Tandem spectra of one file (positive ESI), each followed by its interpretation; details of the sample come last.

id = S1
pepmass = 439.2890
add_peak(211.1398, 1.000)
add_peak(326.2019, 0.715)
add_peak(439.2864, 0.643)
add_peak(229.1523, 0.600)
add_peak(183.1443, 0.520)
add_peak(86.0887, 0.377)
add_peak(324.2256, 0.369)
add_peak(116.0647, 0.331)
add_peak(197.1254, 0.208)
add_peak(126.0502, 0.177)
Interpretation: Ion formula probably C22H39N4O5+. A better scan would help confirm this. tR 2.6 min.

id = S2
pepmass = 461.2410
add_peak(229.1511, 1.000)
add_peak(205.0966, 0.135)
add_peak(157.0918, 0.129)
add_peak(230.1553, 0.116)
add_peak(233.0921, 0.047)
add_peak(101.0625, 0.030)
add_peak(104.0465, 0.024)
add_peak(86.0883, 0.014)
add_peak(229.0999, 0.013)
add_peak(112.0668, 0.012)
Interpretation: Ion formula C20H37N4O6S+; adduct and structure open. A better scan would help confirm this. tR 2.5 min.

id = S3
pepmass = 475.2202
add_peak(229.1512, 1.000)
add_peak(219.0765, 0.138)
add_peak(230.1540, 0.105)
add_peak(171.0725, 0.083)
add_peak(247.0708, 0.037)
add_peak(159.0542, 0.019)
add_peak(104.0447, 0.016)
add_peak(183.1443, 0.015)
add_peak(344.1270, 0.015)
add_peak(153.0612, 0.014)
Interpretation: Ion formula C20H35N4O7S+; adduct and structure open. tR 2.5 min.

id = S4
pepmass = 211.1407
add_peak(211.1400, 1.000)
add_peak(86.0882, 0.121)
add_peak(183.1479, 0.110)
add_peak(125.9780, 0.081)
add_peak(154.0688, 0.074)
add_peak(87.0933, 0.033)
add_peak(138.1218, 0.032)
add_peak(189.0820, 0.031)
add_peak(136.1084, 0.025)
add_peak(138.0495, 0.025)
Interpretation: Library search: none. No formula scored well. Losses from the precursor: C2H5NO2 to 136.1084. tR 3.4 min.

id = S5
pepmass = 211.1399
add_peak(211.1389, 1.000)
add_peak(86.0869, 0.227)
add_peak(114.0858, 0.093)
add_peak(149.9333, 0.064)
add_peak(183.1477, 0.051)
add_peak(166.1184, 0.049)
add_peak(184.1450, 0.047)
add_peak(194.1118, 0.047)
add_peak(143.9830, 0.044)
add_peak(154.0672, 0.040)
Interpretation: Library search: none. No formula scored well. Losses from the precursor: NH3 to 194.1118, CH3NO to 166.1184. tR 6.1 min.

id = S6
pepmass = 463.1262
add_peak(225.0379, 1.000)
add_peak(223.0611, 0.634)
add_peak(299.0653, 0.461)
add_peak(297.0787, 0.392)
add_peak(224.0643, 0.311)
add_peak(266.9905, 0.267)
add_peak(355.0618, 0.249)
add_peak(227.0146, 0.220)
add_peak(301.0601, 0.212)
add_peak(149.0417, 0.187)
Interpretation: Ion formula probably C23H22F3N2O3S+. A better scan would help confirm this. tR 6.0 min.
Peak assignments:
  355.0618: C17H14F3O3S+ loss of C6H8N2

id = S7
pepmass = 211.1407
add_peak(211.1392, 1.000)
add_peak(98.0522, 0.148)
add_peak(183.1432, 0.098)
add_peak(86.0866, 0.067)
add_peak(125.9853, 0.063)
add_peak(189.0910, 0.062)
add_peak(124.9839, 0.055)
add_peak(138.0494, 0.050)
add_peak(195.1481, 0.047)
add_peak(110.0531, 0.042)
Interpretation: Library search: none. No formula scored well. tR 5.5 min.

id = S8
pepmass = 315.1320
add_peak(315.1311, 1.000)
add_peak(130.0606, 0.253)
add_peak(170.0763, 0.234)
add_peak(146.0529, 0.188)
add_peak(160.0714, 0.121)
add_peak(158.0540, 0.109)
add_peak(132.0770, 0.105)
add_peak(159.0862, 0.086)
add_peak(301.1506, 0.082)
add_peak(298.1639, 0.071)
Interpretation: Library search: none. No formula scored well. tR 2.6 min.

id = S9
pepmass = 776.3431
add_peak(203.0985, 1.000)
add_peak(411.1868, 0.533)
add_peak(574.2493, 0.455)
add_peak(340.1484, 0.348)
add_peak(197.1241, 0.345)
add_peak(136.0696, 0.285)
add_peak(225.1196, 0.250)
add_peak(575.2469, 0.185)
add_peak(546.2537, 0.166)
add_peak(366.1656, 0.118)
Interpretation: Ion C35H50N7O13+, likely [M+H]+ of C35H49N7O13; structure open. Likely class: Polypeptides. tR 2.6 min.
Peak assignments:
  197.1241: C5H17N4O4+
  225.1196: C6H17N4O5+

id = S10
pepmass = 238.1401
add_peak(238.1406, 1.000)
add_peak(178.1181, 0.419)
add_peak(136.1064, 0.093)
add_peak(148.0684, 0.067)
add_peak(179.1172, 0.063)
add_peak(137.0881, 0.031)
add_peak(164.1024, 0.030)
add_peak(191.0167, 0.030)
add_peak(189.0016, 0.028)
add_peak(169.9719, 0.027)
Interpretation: Ion formula probably C11H21NNaO3+. A better scan would help confirm this. tR 3.4 min.

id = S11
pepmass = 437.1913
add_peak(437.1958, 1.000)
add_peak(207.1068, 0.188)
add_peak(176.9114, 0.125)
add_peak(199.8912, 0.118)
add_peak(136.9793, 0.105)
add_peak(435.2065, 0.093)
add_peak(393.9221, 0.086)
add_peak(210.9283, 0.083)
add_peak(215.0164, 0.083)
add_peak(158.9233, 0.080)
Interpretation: Ion formula probably C24H30NaO6+. Another ion of the same compound would help confirm this. tR 4.0 min.

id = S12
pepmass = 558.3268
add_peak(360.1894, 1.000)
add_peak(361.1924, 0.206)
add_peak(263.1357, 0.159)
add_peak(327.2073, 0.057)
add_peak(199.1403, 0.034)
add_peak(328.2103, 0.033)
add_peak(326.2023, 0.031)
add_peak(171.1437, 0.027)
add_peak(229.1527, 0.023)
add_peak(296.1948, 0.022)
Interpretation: Likely CC(C)C(N)C(=O)NC(C(=O)N1CCCC1C(=O)N1CCCC1C(=O)NC(Cc1ccccc1)C(=O)O)C(C)C or a close isomer (C29H43N5O6, [M+H]+). Likely class: Polypeptides. tR 2.6 min.
Peak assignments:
  327.2073: C20H27N2O2+
Candidates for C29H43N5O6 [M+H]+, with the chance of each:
  CC(C)C(N)C(=O)NC(C(=O)N1CCCC1C(=O)N1CCCC1C(=O)NC(Cc1ccccc1)C(=O)O)C(C)C: 0.76
  not listed: 0.24

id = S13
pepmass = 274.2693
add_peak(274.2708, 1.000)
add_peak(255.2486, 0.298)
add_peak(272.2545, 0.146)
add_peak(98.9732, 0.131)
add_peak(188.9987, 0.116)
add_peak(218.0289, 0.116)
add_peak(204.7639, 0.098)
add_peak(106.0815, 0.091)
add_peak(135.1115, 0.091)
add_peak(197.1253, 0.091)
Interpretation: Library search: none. No formula scored well. tR 3.5 min.

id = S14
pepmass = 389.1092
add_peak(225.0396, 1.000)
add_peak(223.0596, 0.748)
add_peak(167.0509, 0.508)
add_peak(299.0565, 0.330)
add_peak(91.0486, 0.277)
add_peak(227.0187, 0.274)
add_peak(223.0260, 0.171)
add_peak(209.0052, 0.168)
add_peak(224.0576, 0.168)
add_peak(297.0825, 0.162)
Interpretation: Ion formula probably C18H17F3N2NaO3+. Likely class: Benzene and substituted derivatives. tR 5.1 min.
Peak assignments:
  223.0260: C11H5FN2NaO+ loss of C7H12F2O2
  227.0187: C10H4F3NO2+•
  299.0565: C17H8F3NO+•

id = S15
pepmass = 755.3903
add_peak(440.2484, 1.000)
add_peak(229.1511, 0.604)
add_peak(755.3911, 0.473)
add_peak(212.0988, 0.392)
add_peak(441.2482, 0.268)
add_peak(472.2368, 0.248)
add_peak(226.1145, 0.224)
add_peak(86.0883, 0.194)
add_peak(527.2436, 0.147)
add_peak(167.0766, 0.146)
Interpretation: Ion C33H55N8O12+, likely [M+H]+ of C33H54N8O12; structure open. A better scan would help confirm this. tR 2.6 min.
Peak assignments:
  226.1145: C5H16N5O5+
  755.3911: C33H55N8O12+ precursor

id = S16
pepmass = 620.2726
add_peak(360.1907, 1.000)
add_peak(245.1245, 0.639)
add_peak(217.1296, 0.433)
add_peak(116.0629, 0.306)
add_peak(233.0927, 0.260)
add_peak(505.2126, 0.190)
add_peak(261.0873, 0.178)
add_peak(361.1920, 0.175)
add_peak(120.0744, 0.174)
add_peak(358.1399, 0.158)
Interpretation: Ion C29H42N5O8S+, likely [M+H]+ of C29H41N5O8S; structure open. A better scan would help confirm this. tR 2.7 min.
Peak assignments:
  116.0629: C9H8+•
  217.1296: C8H17N4O3+
  233.0927: C12H13N2O3+
  245.1245: C9H17N4O4+
Candidates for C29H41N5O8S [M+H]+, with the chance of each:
  CSCCC(NC(=O)C(N)CCC(=O)O)C(=O)N1CCCC1C(=O)NC(Cc1ccccc1)C(=O)N1CCCC1C(=O)O (in silico): 0.19
  not listed: 0.81

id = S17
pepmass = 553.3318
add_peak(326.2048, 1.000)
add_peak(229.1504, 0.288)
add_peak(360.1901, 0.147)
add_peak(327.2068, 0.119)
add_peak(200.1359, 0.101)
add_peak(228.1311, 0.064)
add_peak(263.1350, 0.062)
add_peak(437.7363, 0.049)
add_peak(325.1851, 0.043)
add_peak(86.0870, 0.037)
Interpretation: Tentatively CCC(C)C(NC(=O)C(N)CC(N)=O)C(=O)N1CCCC1C(=O)N1CCCC1C(=O)NC(CC(C)C)C(=O)O or a related isomer (C26H44N6O7, [M+H]+). Likely class: Polypeptides. tR 2.6 min.
Peak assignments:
  228.1311: C5H18N5O5+
  263.1350: C9H19N4O5+
  325.1851: C15H25N4O4+
  360.1901: C19H26N3O4+ loss of C7H19N3O3
Candidates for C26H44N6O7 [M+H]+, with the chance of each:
  CCC(C)C(NC(=O)C(N)CC(N)=O)C(=O)N1CCCC1C(=O)N1CCCC1C(=O)NC(CC(C)C)C(=O)O: 0.36
  CCC(C)C(NC(=O)C1CCCN1C(=O)C1CCCN1C(=O)C(NC(=O)C(N)CC(N)=O)C(C)CC)C(=O)O (in silico): 0.05
  CC(C)CC(NC(=O)C1CCCN1C(=O)C1CCCN1C(=O)C(NC(=O)C(N)CCC(N)=O)C(C)C)C(=O)O (in silico): 0.03
  not listed: 0.56

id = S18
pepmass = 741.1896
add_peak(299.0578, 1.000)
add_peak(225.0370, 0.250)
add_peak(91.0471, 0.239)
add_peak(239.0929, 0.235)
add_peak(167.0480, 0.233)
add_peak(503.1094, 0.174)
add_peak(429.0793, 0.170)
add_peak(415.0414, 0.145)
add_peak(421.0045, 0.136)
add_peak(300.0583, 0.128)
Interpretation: Reads as siloxane background ion. A better scan would help confirm this. tR 8.4 min.

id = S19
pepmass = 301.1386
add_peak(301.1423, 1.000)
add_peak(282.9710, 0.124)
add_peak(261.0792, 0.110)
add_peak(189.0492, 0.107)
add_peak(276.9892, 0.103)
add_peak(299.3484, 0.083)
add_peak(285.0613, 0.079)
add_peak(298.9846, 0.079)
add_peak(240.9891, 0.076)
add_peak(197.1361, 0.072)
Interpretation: Ion formula probably C16H22NaO4+. A better scan would help confirm this. tR 5.0 min.

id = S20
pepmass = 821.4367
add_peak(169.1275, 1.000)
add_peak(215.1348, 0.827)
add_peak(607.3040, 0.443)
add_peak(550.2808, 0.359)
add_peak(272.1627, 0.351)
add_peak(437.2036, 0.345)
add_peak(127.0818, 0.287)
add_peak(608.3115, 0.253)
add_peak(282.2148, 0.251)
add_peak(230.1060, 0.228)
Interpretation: Ion C38H61N8O12+, likely [M+H]+ of C38H60N8O12; structure open. A better scan would help confirm this. tR 2.7 min.
Candidates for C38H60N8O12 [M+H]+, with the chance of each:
  CC(C)CC(NC(=O)C(NC(=O)C1CCCN1C(=O)C(CCC(=O)O)NC(=O)C1CCC(=O)N1)C(C)C)C(=O)NCC(=O)N1CCCC1C(=O)NC(C(=O)O)C(C)C (in silico): 0.14
  not listed: 0.86

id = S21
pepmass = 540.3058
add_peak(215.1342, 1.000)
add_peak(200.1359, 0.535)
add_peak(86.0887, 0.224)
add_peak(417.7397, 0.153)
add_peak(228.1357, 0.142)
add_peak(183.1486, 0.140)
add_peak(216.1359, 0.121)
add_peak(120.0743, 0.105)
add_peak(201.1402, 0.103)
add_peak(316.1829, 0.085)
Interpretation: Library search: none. No formula scored well. tR 2.6 min.

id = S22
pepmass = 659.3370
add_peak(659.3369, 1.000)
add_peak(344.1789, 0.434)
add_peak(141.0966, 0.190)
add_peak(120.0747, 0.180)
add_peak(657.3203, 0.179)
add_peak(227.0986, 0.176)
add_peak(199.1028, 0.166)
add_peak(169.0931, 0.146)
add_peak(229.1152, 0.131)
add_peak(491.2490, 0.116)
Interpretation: Ion C32H47N6O9+, likely [M+H]+ of C32H46N6O9; structure open. tR 2.6 min.
Peak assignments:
  199.1028: C4H15N4O5+
  227.0986: C5H15N4O6+
  229.1152: C5H17N4O6+
  659.3369: C32H47N6O9+ precursor
Candidates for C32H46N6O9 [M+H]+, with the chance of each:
  CC(N)C(=O)N1CCCC1C(=O)NC(Cc1ccccc1)C(=O)N1CCCC1C(=O)NC(CCC(=O)O)C(=O)NC(C(=O)O)C(C)C (in silico): 0.13
  not listed: 0.87

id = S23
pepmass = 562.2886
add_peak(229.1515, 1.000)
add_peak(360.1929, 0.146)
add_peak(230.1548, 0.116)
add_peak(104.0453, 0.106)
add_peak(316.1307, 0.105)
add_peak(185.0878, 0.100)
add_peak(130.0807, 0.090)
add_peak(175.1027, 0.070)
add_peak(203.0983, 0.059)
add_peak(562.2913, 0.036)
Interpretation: Ion C24H44N5O8S+, likely [M+H]+ of C24H43N5O8S; structure open. tR 2.5 min.
Peak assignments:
  316.1307: C13H22N3O4S+
  562.2913: C24H44N5O8S+ precursor

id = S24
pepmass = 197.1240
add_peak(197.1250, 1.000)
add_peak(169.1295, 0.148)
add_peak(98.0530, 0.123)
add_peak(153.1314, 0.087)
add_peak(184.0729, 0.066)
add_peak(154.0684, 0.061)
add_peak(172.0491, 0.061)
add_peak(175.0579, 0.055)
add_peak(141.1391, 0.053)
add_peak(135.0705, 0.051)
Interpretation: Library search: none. No formula scored well. Losses from the precursor: CO to 169.1295. tR 2.9 min.

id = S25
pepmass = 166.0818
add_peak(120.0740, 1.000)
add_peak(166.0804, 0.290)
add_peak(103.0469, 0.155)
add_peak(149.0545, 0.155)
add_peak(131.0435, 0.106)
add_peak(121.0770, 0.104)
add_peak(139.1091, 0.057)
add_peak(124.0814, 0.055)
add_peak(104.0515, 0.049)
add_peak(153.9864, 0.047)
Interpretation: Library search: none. No formula scored well. Losses from the precursor: NH3 to 149.0545, H2O + NH3 to 131.0435. tR 6.2 min.

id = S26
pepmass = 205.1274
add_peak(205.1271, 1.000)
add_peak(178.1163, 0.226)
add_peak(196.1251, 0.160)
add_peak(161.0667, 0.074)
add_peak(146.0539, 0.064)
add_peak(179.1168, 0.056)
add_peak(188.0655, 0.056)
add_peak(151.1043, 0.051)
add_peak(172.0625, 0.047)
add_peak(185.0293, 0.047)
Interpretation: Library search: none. No formula scored well. Losses from the precursor: HCN to 178.1163, C3H9N to 146.0539. tR 2.8 min.

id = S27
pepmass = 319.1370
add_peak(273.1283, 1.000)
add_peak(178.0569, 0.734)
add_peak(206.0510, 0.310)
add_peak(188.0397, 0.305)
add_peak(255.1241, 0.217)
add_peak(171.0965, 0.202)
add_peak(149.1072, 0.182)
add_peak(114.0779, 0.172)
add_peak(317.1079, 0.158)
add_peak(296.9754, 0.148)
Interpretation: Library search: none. No formula scored well. tR 2.9 min.

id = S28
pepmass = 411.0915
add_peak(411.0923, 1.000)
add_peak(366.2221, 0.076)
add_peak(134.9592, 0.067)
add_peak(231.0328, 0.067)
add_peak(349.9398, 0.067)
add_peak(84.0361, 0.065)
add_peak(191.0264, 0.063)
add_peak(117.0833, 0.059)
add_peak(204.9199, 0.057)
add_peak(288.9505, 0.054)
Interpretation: Ion formula probably C20H15F3N2NaO3+. Another ion of the same compound would help confirm this. tR 5.1 min.

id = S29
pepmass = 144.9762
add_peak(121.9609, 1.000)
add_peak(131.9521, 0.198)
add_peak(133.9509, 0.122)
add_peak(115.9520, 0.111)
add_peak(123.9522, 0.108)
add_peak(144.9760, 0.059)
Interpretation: Reads as inorganic or metal-containing ion. tR 8.4 min.

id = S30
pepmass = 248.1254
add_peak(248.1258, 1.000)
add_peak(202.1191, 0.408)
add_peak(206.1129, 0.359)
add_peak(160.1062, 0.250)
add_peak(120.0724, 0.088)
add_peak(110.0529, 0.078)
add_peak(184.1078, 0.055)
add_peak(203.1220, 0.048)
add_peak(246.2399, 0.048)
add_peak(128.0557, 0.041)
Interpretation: Ion formula probably C12H19NNaO3+. A better scan would help confirm this. tR 3.0 min.

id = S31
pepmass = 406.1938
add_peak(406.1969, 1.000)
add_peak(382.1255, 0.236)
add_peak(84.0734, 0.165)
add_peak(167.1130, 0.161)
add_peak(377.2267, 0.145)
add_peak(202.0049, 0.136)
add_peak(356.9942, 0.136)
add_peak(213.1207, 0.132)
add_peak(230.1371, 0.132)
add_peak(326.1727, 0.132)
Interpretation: Ion formula C18H29N3NaO6+; adduct and structure open. Another ion of the same compound would help confirm this. tR 2.9 min.

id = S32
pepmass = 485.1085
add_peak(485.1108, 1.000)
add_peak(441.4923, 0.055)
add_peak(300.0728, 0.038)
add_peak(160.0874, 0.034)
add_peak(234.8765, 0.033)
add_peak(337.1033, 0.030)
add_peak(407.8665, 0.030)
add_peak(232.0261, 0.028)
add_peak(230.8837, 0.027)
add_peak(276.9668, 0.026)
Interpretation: Ion formula probably C23H21F3N2NaO3S+. Another ion of the same compound would help confirm this. tR 6.0 min.

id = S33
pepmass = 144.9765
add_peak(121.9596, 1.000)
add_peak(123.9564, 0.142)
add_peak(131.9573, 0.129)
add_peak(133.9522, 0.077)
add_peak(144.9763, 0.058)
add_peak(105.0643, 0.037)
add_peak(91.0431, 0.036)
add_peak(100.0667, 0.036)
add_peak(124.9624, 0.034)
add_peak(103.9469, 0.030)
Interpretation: Reads as inorganic or metal-containing ion. tR 9.0 min.

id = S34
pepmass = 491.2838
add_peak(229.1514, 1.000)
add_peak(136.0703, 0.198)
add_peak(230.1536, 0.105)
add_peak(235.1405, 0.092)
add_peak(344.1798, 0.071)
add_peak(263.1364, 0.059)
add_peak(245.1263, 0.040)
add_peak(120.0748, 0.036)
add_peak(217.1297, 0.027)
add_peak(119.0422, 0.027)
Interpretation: Ion C25H39N4O6+, likely [M+H]+ of C25H38N4O6; structure open. Some main peaks are unassigned, so the spectrum may be mixed. tR 2.6 min.

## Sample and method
Acquired on: maXis
This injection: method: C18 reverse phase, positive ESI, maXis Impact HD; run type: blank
Study: HMP cultures full set
Tags: bacteria, cultures, gut
Repository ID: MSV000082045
